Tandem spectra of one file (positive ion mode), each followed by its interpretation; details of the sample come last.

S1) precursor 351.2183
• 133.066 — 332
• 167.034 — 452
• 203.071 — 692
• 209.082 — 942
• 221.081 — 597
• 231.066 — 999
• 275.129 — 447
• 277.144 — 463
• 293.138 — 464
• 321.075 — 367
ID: C20H31O5+; most likely C20H30O5 as [M+H]+. No structure assigned. Elutes at 6.0 min.

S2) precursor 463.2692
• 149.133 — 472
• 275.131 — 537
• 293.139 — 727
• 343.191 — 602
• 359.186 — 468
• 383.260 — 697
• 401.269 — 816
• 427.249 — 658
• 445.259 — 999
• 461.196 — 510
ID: Ion formula probably C26H39O7+. Elutes at 5.9 min.
Fragment ions: 445.259 C26H37O6+ loss of H2O; 427.249 C26H35O5+ loss of 2 H2O; 401.269 C25H37O4+ loss of CH2O3; 383.260 C25H35O3+ loss of CH4O4; 359.186 C21H27O5+; 343.191 C21H27O4+; 293.139 C16H21O5+; 149.133 C11H17+

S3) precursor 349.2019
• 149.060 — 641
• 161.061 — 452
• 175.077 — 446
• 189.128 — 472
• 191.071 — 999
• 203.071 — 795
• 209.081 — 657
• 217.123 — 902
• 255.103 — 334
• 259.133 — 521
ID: C20H29O5+; most likely C20H28O5 as [M+H]+. No structure assigned. Elutes at 6.1 min.
Fragment ions: 259.133 C16H19O3+ loss of C4H10O2; 217.123 C14H17O2+; 209.081 C11H13O4+; 203.071 C12H11O3+; 191.071 C11H11O3+; 189.128 C13H17O+; 175.077 C11H11O2+; 161.061 C10H9O2+; 149.060 C9H9O2+

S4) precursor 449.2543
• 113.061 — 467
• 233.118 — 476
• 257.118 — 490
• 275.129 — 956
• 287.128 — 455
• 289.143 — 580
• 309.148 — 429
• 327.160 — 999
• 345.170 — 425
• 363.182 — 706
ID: Ion formula probably C25H37O7+. Elutes at 5.8 min.
Fragment ions: 363.182 C20H27O6+ loss of C5H10O; 345.170 C20H25O5+; 289.143 C17H21O4+; 287.128 C17H19O4+; 275.129 C16H19O4+; 257.118 C16H17O3+; 233.118 C14H17O3+; 113.061 C6H9O2+

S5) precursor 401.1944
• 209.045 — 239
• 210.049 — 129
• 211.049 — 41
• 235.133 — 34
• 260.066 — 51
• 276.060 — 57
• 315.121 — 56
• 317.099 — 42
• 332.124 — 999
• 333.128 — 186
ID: C21H30NaO6+; most likely C21H30O6 as [M+Na]+. No structure assigned. Elutes at 5.7 min.
Fragment ions: 332.124 C16H21NaO6+•; 317.099 C15H18NaO6+ loss of C6H12; 315.121 C16H20NaO5+ loss of C5H10O; 209.045 C10H9O5+

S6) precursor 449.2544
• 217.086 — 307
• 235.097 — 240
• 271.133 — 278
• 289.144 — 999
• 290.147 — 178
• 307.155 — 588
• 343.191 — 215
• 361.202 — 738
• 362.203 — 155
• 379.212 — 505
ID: Ion formula probably C25H37O7+. Elutes at 6.0 min.
Fragment ions: 379.212 C21H31O6+ loss of C4H6O; 361.202 C21H29O5+ loss of C4H8O2; 343.191 C21H27O4+; 307.155 C17H23O5+; 289.144 C17H21O4+; 271.133 C17H19O3+; 235.097 C13H15O4+; 217.086 C13H13O3+

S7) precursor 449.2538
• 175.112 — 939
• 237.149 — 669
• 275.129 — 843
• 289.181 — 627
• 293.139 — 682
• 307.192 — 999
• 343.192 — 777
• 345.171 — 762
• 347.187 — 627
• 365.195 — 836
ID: Ion formula probably C25H37O7+. Elutes at 6.1 min.
Fragment ions: 347.187 C20H27O5+; 345.171 C20H25O5+; 343.192 C21H27O4+; 307.192 C18H27O4+; 293.139 C16H21O5+; 289.181 C18H25O3+; 275.129 C16H19O4+; 237.149 C14H21O3+; 175.112 C12H15O+

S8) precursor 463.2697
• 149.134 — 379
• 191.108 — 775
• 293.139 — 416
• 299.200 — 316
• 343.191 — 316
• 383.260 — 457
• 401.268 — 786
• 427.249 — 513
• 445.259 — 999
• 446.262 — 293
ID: Ion formula probably C26H39O7+. Elutes at 5.9 min.
Fragment ions: 445.259 C26H37O6+ loss of H2O; 427.249 C26H35O5+ loss of 2 H2O; 383.260 C25H35O3+ loss of CH4O4; 343.191 C21H27O4+; 293.139 C16H21O5+; 191.108 C12H15O2+; 149.134 C11H17+

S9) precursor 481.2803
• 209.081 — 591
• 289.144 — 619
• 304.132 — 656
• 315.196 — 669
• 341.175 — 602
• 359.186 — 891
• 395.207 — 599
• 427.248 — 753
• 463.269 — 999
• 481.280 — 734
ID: Losses from the precursor: H2O to 463.269, 3 H2O to 427.248. Candidate ion formulas, none certain: C25H38N4NaO4+, score 0.10. Elutes at 5.8 min.

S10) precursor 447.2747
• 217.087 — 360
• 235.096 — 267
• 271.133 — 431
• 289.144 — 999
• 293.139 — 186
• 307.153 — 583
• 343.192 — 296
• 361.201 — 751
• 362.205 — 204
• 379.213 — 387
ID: C26H39O6+; most likely C26H38O6 as [M+H]+. No structure assigned. Elutes at 6.0 min.
Fragment ions: 379.213 C21H31O6+ loss of C5H8; 361.201 C21H29O5+ loss of C5H10O; 343.192 C21H27O4+; 293.139 C16H21O5+; 289.144 C17H21O4+; 271.133 C17H19O3+; 235.096 C13H15O4+; 217.087 C13H13O3+

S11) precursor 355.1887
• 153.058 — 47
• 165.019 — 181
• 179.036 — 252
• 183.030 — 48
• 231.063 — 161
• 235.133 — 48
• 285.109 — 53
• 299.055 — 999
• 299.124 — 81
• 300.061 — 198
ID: Composition C20H28NaO4+; not identified further. This ion alone may not settle the call. Much of the strong signal is not assigned to this ion. Elutes at 6.0 min.

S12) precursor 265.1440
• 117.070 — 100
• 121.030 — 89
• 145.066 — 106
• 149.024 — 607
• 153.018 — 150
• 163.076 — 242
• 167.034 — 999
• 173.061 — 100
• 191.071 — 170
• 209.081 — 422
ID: Losses from the precursor: C4H8 to 209.081. Candidate ion formulas, none certain: C15H21O4+, score 0.77. If C15H21O4+: assigned ions: 209.081 C11H13O4+, 191.071 C11H11O3+, 167.034 C8H7O4+, 163.076 C10H11O2+, 153.018 C7H5O4+, 149.024 C8H5O3+, 145.066 C10H9O+, 121.030 C7H5O2+, 117.070 C9H9+. Elutes at 6.0 min.

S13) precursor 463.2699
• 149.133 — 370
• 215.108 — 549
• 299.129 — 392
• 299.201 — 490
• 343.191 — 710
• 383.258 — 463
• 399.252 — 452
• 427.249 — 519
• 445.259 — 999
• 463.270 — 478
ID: Ion formula probably C26H39O7+. Elutes at 6.0 min.
Fragment ions: 463.270 precursor; 445.259 C26H37O6+ loss of H2O; 427.249 C26H35O5+ loss of 2 H2O; 343.191 C21H27O4+; 299.201 C20H27O2+; 215.108 C14H15O2+; 149.133 C11H17+

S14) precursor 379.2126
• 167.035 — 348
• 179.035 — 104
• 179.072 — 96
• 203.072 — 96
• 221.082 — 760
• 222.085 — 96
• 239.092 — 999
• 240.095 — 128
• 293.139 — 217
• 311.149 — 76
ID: C21H31O6+; most likely C21H30O6 as [M+H]+. No structure assigned. This scan alone may not settle the call. Elutes at 6.1 min.
Fragment ions: 311.149 C16H23O6+ loss of C5H8; 293.139 C16H21O5+ loss of C5H10O; 239.092 C12H15O5+; 221.082 C12H13O4+; 203.072 C12H11O3+; 179.072 C10H11O3+; 179.035 C9H7O4+; 167.035 C8H7O4+
Structure candidates for C21H30O6 [M+H]+, most likely first: CCC(C)C(=O)C1=C(O)C(O)(CC=C(C)C)C(O)(C(=O)CC=C(C)C)C1=O (18%); CC(C)=CCC1(O)C(=O)C(C(=O)CC(C)C)=C(O)C2=C1OC(C(C)(C)O)C2 (5%); CC(C)=CCC1=C2OC(C(C)(C)O)CC2(O)C(=O)C(C(=O)CC(C)C)=C1O (4%); CC(C)=CCC1(O)C(=O)C(C(=O)CC(C)C)=C(O)C2=C1OC(C)(C)C(O)C2 (3%); not listed (70%)

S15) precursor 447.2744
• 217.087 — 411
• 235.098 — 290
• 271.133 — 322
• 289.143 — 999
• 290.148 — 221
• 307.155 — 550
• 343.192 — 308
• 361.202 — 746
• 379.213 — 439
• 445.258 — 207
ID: C26H39O6+; most likely C26H38O6 as [M+H]+. No structure assigned. Elutes at 6.1 min.
Fragment ions: 379.213 C21H31O6+ loss of C5H8; 361.202 C21H29O5+ loss of C5H10O; 343.192 C21H27O4+; 307.155 C17H23O5+; 289.143 C17H21O4+; 235.098 C13H15O4+; 217.087 C13H13O3+

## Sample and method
Source given for the study: food fermentation metagenome
Acquired on: maXis
Preparation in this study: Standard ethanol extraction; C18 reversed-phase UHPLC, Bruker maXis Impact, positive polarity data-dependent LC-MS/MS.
Food description: Styrian Golding hops pellet
Dose: 10 uL injection
Extract: ethanol
Method: maXis Impact, C18 RP-UHPLC, positive mode LC-MS/MS
Material: Grain_mixtures_zoo_foods_other_plant
Data set: GFOP - Food - Plate4 fermented
Repository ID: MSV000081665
